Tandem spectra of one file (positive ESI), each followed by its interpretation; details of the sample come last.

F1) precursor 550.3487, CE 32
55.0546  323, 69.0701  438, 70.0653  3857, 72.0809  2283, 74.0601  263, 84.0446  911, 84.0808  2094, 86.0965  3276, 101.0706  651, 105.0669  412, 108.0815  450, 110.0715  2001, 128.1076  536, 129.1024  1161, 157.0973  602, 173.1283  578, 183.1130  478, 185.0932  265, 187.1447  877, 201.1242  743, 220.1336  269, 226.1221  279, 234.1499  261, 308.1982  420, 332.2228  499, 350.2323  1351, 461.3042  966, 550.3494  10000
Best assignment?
Ion formula probably C29H48N3O7+. Estimated probability 0.81. The spectrum may be mixed. Elutes at 399 s.
Annotated peaks: 55.0546 C4H7+ | 69.0701 C5H9+ | 70.0653 C4H8N+ | 72.0809 C4H10N+ | 74.0601 C3H8NO+ | 84.0446 C4H6NO+ | 84.0808 C5H10N+ | 86.0965 C5H12N+ | 101.0706 C4H9N2O+ | 105.0669 C3H9N2O2+ | 108.0815 C7H10N+ | 110.0715 C5H8N3+ | 128.1076 C7H14NO+ | 129.1024 C6H13N2O+ | 157.0973 C7H13N2O2+ | 173.1283 C8H17N2O2+ | 183.1130 C9H15N2O2+ | 185.0932 C8H13N2O3+ | 187.1447 C9H19N2O2+ | 201.1242 C9H17N2O3+ | 220.1336 C13H18NO2+ | 226.1221 C15H16NO+ | 234.1499 C14H20NO2+ | 332.2228 C20H30NO3+ | 350.2323 C20H32NO4+ | 461.3042 C29H39N3O2+• | 550.3494 precursor

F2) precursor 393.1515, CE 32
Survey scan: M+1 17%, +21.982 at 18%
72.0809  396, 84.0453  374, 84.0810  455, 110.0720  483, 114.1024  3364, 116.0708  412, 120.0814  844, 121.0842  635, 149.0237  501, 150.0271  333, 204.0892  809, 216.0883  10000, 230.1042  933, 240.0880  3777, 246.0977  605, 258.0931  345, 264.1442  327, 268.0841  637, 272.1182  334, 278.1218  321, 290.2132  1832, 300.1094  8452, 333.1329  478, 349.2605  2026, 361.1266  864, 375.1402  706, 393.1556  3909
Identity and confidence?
Tentatively COC(=O)NC(C(=O)OC)C(O)Cc1c(C)nc2n(C)c3nc[nH]c3c(=O)n12 (C16H20N6O6, [M+H]+). Estimated probability 0.63. Elutes at 434 s.
Candidates for C16H20N6O6 [M+H]+, with the chance of each: COC(=O)NC(C(=O)OC)C(O)Cc1c(C)nc2n(C)c3nc[nH]c3c(=O)n12, p=0.63 | COC(=O)NC(CC(O)c1c(C)nc2n(C)c3nc[nH]c3c(=O)n12)C(=O)OC (in silico), p=0.03 | something else, p=0.34
Annotated peaks: 84.0810 C5H10N+ | 110.0720 C5H8N3+ | 114.1024 C5H12N3+ | 116.0708 C5H10NO2+ | 120.0814 C8H10N+ | 149.0237 C8H5O3+ | 216.0883 C10H10N5O+ | 230.1042 C11H12N5O+ | 240.0880 C12H10N5O+ | 246.0977 C10H16NO6+ | 300.1094 C14H14N5O3+ loss of C2H7NO3 | 361.1266 C15H17N6O5+ loss of CH4O | 375.1402 C16H19N6O5+ loss of H2O | 393.1556 precursor

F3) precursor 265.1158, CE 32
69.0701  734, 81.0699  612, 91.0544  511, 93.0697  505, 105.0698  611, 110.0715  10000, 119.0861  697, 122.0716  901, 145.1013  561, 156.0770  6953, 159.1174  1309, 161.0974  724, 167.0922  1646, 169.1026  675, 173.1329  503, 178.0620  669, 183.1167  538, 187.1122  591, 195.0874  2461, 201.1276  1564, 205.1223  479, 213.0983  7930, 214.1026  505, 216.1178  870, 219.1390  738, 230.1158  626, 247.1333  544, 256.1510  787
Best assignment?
The ion is C11H18N2NaO4+. This ion alone may not settle the call. The spectrum may be mixed. Elutes at 402 s.

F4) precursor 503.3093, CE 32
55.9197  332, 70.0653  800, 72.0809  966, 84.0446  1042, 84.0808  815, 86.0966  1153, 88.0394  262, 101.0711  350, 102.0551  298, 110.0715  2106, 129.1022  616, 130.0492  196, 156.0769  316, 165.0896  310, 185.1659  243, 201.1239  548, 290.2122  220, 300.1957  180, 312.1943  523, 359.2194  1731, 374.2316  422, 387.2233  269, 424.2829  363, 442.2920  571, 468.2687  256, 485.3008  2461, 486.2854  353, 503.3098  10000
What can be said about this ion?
Ion formula probably C26H44N2NaO6+. This ion alone may not settle the call. Estimated probability 0.82. The spectrum may be mixed. Elutes at 402 s.
Annotated peaks: 70.0653 C4H8N+ | 72.0809 C4H10N+ | 84.0446 C4H6NO+ | 84.0808 C5H10N+ | 86.0966 C5H12N+ | 88.0394 C3H6NO2+ | 101.0711 C4H9N2O+ | 102.0551 C4H8NO2+ | 129.1022 C6H13N2O+ | 130.0492 C5H8NO3+ | 165.0896 C8H14NaO2+ | 185.1659 C10H21N2O+ | 201.1239 C9H17N2O3+ | 290.2122 C18H28NO2+ | 300.1957 C19H26NO2+ | 312.1943 C18H27NNaO2+ | 359.2194 C20H32NaO4+ | 424.2829 C25H39NNaO3+ loss of CH5NO3 | 442.2920 C25H41NNaO4+ loss of CH3NO2 | 485.3008 C26H42N2NaO5+ loss of H2O | 503.3098 precursor

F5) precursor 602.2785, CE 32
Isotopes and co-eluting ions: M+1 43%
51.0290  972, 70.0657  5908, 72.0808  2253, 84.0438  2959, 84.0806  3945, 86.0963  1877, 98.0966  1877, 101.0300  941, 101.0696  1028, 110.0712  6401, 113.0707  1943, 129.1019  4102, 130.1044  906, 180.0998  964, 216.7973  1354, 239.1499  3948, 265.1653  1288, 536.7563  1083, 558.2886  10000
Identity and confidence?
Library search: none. Ranked ion formulas (unconfirmed): C24H40N7O11+, score 0.15. Losses from the precursor: CO2 to 558.2886. Low-mass fragments fit 129.1019 C6H13N2O+, 113.0707 C5H9N2O+, 110.0712 C5H8N3+, 98.0966 C6H12N+, 86.0963 C5H12N+, 84.0806 C5H10N+, 72.0808 C4H10N+, 70.0657 C4H8N+. Elutes at 265 s.

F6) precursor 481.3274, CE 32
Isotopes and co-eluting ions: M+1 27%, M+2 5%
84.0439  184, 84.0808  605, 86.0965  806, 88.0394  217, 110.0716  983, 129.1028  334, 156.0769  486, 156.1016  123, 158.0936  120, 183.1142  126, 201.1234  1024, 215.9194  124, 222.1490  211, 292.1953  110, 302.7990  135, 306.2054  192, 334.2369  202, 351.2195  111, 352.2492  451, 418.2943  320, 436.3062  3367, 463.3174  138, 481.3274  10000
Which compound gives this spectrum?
Ion formula probably C26H45N2O6+. A better scan would help confirm this. Estimated probability 0.82. Elutes at 403 s.
Annotated peaks: 84.0439 C4H6NO+ | 84.0808 C5H10N+ | 86.0965 C5H12N+ | 88.0394 C3H6NO2+ | 129.1028 C6H13N2O+ | 201.1234 C9H17N2O3+ | 222.1490 C13H20NO2+ | 334.2369 C20H32NO3+ | 352.2492 C20H34NO4+ | 418.2943 C25H40NO4+ loss of CH5NO2 | 436.3062 C25H42NO5+ loss of CH3NO | 463.3174 C26H43N2O5+ loss of H2O | 481.3274 precursor

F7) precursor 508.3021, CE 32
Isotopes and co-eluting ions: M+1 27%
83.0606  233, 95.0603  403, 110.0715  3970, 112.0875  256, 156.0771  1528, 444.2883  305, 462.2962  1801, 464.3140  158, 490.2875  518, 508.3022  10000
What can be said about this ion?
Ion formula probably C26H42N3O7+. Estimated probability 0.75. Elutes at 443 s.
Annotated peaks: 83.0606 C4H7N2+ | 95.0603 C5H7N2+ | 110.0715 C5H8N3+ | 112.0875 C5H10N3+ | 156.0771 C6H10N3O2+ | 462.2962 C25H40N3O5+ loss of CH2O2 | 508.3022 precursor

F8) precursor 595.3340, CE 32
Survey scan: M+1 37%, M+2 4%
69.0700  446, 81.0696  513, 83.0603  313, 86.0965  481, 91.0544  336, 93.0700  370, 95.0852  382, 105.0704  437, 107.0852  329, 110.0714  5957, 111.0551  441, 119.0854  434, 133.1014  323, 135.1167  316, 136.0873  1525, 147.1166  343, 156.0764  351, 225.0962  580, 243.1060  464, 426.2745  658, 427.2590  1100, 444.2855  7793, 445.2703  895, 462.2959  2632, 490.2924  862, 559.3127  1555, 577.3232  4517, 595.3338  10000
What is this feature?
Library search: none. Ranked ion formulas (unconfirmed): C29H47N4O9+, score 0.72. The first would be C29H46N4O9 as [M+H]+. Under C29H47N4O9+: assigned ions: 577.3232 C29H45N4O8+, 559.3127 C29H43N4O7+, 490.2924 C26H40N3O6+, 462.2959 C25H40N3O5+, 445.2703 C25H37N2O5+, 444.2855 C25H38N3O4+, 427.2590 C25H35N2O4+, 426.2745 C25H36N3O3+, 225.0962 C8H17O7+, 156.0764 C6H10N3O2+, 147.1166 C11H15+, 136.0873 C7H10N3+, 135.1167 C10H15+, 133.1014 C10H13+, 119.0854 C9H11+, 111.0551 C5H7N2O+, 110.0714 C5H8N3+, 107.0852 C8H11+, 105.0704 C8H9+, 95.0852 C7H11+, 93.0700 C7H9+, 91.0544 C7H7+, 86.0965 C5H12N+, 83.0603 C4H7N2+, 81.0696 C6H9+, 69.0700 C5H9+. Losses from the precursor: H2O to 577.3232, 2 H2O to 559.3127. Elutes at 448 s.

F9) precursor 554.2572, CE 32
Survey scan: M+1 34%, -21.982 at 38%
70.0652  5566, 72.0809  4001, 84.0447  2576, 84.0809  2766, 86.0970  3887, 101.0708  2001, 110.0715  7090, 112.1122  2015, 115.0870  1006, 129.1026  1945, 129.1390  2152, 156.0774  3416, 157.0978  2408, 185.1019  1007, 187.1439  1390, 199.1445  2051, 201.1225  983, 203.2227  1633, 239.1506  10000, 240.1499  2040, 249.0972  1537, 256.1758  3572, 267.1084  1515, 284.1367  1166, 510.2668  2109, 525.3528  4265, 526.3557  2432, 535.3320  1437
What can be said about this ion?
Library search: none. No confident formula. Losses from the precursor: CO2 to 510.2668. Low-mass fragments fit 157.0978 C7H13N2O2+, 129.1390 C7H17N2+, 129.1026 C6H13N2O+, 115.0870 C5H11N2O+, 112.1122 C7H14N+, 110.0715 C5H8N3+, 101.0708 C4H9N2O+, 86.0970 C5H12N+, 84.0809 C5H10N+, 84.0447 C4H6NO+, 72.0809 C4H10N+, 70.0652 C4H8N+. Elutes at 303 s.

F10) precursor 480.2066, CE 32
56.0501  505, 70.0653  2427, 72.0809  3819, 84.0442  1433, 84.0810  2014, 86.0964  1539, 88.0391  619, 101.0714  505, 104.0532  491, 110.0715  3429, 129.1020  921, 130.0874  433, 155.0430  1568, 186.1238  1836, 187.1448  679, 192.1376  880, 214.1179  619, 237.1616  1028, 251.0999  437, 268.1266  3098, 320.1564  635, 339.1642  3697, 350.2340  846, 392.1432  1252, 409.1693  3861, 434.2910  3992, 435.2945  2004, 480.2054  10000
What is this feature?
Likely formula C19H31N5O8 ([M+Na]+, ion C19H31N5NaO8+). This ion alone may not settle the call. Estimated probability 0.75. The spectrum may be mixed. Elutes at 394 s.
Annotated peaks: 56.0501 C3H6N+ | 70.0653 C4H8N+ | 72.0809 C4H10N+ | 84.0442 C4H6NO+ | 84.0810 C5H10N+ | 86.0964 C5H12N+ | 88.0391 C3H6NO2+ | 101.0714 C4H9N2O+ | 110.0715 C5H8N3+ | 129.1020 C6H13N2O+ | 130.0874 C6H12NO2+ | 155.0430 C4H8N2NaO3+ | 186.1238 C8H16N3O2+ | 187.1448 C9H19N2O2+ | 192.1376 C12H18NO+ | 251.0999 C10H16N2NaO4+ | 268.1266 C10H19N3NaO4+ | 320.1564 C11H22N5O6+ | 339.1642 C13H24N4NaO5+ | 392.1432 C16H23N3NaO7+ loss of C3H8N2O | 409.1693 C16H26N4NaO7+ loss of C3H5NO | 480.2054 precursor

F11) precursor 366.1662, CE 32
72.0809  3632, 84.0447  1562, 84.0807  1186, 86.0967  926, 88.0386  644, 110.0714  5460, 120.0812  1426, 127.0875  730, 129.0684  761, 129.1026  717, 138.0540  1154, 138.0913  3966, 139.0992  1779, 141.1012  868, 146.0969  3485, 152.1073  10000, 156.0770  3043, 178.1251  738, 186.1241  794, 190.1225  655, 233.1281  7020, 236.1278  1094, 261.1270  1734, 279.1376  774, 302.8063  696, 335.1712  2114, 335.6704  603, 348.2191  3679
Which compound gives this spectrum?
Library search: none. No confident formula. Low-mass fragments fit 156.0770 C6H10N3O2+, 152.1073 C9H14NO+, 146.0969 C10H12N+, 138.0913 C8H12NO+, 129.1026 C6H13N2O+, 120.0812 C8H10N+, 110.0714 C5H8N3+, 86.0967 C5H12N+, 84.0807 C5H10N+, 84.0447 C4H6NO+, 72.0809 C4H10N+. The spectrum may be mixed. Elutes at 359 s.

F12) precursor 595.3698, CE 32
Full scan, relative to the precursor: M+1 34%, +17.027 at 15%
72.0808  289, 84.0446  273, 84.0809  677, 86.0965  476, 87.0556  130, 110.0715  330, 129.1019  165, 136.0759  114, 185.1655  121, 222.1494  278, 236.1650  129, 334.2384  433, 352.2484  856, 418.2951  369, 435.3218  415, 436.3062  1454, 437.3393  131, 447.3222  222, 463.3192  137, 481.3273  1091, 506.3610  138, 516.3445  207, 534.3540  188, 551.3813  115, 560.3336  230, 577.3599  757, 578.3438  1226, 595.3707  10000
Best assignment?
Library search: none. Ranked ion formulas (unconfirmed): C30H51N4O8+, score 0.80; C33H52N2NaO6+, score 0.18. Under C30H51N4O8+: assigned ions: 578.3438 C30H48N3O8+, 577.3599 C30H49N4O7+, 560.3336 C30H46N3O7+, 551.3813 C29H51N4O6+, 534.3540 C29H48N3O6+, 516.3445 C29H46N3O5+, 506.3610 C28H48N3O5+, 481.3273 C26H45N2O6+, 447.3222 C26H43N2O4+, 437.3393 C25H45N2O4+, 436.3062 C25H42NO5+, 435.3218 C25H43N2O4+, 418.2951 C25H40NO4+, 352.2484 C20H34NO4+, 334.2384 C20H32NO3+, 236.1650 C14H22NO2+, 222.1494 C13H20NO2+, 185.1655 C10H21N2O+, 136.0759 C8H10NO+, 129.1019 C6H13N2O+, 110.0715 C5H8N3+, 87.0556 C3H7N2O+, 86.0965 C5H12N+, 84.0809 C5H10N+, 84.0446 C4H6NO+, 72.0808 C4H10N+. Losses from the precursor: NH3 to 578.3438, H2O to 577.3599, H2O + NH3 to 560.3336. Elutes at 383 s.

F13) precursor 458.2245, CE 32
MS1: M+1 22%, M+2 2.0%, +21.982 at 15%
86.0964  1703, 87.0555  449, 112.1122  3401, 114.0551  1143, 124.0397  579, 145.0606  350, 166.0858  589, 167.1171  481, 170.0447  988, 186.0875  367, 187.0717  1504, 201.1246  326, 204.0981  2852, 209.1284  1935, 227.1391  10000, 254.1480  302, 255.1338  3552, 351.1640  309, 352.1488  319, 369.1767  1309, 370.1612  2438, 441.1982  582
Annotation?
Likely formula C19H31N5O8 ([M+H]+, ion C19H32N5O8+). Estimated probability 0.81. Elutes at 394 s.
Annotated peaks: 86.0964 C5H12N+ | 87.0555 C3H7N2O+ | 112.1122 C7H14N+ | 114.0551 C5H8NO2+ | 124.0397 C6H6NO2+ | 166.0858 C9H12NO2+ | 167.1171 C9H15N2O+ | 170.0447 C7H8NO4+ | 187.0717 C7H11N2O4+ | 204.0981 C7H14N3O4+ | 209.1284 C11H17N2O2+ | 227.1391 C11H19N2O3+ | 255.1338 C12H19N2O4+ | 369.1767 C16H25N4O6+ loss of C3H7NO2 | 370.1612 C16H24N3O7+ loss of C3H8N2O | 441.1982 C19H29N4O8+ loss of NH3

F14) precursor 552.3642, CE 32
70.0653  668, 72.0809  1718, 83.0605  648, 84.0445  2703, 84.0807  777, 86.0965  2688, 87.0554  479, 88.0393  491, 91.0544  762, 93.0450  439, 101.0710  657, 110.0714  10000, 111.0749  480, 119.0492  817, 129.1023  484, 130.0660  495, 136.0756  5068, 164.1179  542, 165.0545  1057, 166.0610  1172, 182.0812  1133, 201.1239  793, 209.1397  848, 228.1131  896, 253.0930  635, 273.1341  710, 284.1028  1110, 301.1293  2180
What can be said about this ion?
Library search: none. Ranked ion formulas (unconfirmed): C29H50N3O7+, score 0.75. The first would be C29H49N3O7 as [M+H]+. Under C29H50N3O7+: fragment formulas: 301.1293 C14H21O7+, 284.1028 C15H14N3O3+, 273.1341 C13H21O6+, 228.1131 C13H14N3O+, 201.1239 C9H17N2O3+, 182.0812 C9H12NO3+, 166.0610 C7H8N3O2+, 165.0545 C9H9O3+, 164.1179 C9H14N3+, 136.0756 C8H10NO+, 130.0660 C9H8N+, 129.1023 C6H13N2O+, 119.0492 C8H7O+, 110.0714 C5H8N3+, 101.0710 C4H9N2O+, 93.0450 C5H5N2+, 91.0544 C7H7+, 88.0393 C3H6NO2+, 87.0554 C3H7N2O+, 86.0965 C5H12N+, 84.0807 C5H10N+, 84.0445 C4H6NO+, 83.0605 C4H7N2+, 72.0809 C4H10N+, 70.0653 C4H8N+. The spectrum may be mixed. Elutes at 404 s.

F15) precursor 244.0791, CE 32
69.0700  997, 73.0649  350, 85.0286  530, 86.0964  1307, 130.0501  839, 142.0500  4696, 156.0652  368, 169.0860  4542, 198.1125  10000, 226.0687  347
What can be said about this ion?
The ion is C8H15NNaO6+. A better scan would help confirm this. The spectrum may be mixed. Elutes at 315 s.

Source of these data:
Organism: Homo sapiens
Mass spectrometer: Thermo Q Exactive HF-X Orbitrap
Preparation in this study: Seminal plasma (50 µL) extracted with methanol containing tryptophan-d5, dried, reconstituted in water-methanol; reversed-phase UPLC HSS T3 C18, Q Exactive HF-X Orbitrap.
Clinical group: low semen quality
Birth outcome: Not-live birth
Material: seminal plasma
Run details: seminal quality: LSQ
Study: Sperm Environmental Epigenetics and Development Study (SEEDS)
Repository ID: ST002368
